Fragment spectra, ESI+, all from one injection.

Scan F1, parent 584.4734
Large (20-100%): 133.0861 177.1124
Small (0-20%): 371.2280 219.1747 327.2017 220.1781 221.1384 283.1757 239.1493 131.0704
Tentative composition C30H66NO9+. Class: Organooxygen compounds. (p = 0.66). RT 8.3 min.
Structure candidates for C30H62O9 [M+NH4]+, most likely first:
- CCCCCCCCCCCCCCOCCOCCOCCOCCOCCOCCOCCOCCO: 47%
- not listed: 53%

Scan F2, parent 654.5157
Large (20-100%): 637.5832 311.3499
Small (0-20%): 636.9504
Likely inorganic or metal-containing ion. (p = 0.65). RT 11.0 min.

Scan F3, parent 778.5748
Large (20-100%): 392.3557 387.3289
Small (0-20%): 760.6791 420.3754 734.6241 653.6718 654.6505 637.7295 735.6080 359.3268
Ion formula C45H81NO7P+; adduct and structure open. Class: Glycerophospholipids. This scan alone may not settle the call. (p = 0.98). RT 22.5 min.

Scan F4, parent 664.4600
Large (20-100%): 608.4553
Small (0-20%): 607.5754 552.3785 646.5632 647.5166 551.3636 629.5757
Tentative composition C42H64O4P+. The selected precursor is its M+1 isotope peak. RT 32.6 min.

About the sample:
Acquired on: LTQ Velos ETD
Study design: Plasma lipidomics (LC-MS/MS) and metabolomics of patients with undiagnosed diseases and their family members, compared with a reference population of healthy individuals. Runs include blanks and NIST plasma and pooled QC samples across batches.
Run type: pooled QC
Method: LC-MS/MS lipidomics, positive mode
Project: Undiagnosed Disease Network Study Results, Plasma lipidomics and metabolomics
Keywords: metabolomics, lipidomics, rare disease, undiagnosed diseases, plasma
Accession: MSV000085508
